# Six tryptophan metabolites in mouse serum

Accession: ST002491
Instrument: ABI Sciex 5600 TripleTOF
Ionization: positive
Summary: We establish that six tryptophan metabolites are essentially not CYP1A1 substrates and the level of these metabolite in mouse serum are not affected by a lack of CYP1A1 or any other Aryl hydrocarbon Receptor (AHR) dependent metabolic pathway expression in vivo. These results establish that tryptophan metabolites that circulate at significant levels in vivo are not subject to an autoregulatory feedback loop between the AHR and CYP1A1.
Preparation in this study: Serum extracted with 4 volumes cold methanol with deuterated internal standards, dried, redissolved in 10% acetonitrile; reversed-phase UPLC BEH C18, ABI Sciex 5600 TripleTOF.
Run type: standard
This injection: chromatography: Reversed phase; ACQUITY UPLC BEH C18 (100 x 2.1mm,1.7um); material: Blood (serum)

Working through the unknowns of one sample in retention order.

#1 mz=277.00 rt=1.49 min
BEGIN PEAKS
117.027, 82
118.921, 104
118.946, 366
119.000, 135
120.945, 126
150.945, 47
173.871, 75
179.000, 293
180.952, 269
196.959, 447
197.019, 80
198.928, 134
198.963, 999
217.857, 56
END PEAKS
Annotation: Reads as inorganic or metal-containing ion. A better scan would help confirm this. Estimated probability 0.78.

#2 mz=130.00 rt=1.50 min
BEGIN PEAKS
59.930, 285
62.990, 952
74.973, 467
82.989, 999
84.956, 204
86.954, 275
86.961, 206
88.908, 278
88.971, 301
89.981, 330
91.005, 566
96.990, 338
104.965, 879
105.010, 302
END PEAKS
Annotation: Reads as inorganic or metal-containing ion. A better scan would help confirm this. Estimated probability 0.78.

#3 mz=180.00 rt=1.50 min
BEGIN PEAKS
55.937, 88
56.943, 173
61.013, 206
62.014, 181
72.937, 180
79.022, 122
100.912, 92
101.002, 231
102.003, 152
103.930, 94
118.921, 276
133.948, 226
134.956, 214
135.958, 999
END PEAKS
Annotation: Reads as inorganic or metal-containing ion. Estimated probability 0.80.

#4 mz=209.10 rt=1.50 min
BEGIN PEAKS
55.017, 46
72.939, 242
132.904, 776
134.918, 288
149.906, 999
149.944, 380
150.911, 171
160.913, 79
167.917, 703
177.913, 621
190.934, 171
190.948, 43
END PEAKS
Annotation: Reads as inorganic or metal-containing ion. Estimated probability 0.80.

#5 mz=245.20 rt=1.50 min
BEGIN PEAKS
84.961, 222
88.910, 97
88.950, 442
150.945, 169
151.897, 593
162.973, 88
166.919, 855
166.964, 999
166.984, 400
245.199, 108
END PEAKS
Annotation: Reads as inorganic or metal-containing ion. Estimated probability 0.80.

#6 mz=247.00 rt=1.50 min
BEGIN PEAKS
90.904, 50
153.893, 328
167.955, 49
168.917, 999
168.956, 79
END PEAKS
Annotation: Reads as inorganic or metal-containing ion. Estimated probability 0.80. The spectrum may be mixed.

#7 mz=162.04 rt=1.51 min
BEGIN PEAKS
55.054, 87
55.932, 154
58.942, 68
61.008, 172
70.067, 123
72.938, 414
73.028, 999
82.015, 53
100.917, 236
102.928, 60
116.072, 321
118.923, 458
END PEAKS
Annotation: No annotation.

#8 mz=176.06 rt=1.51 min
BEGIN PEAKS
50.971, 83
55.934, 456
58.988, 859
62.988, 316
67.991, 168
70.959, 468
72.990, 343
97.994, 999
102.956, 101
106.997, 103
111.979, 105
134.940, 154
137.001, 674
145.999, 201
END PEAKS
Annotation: Reads as inorganic or metal-containing ion. A better scan would help confirm this. Estimated probability 0.78.
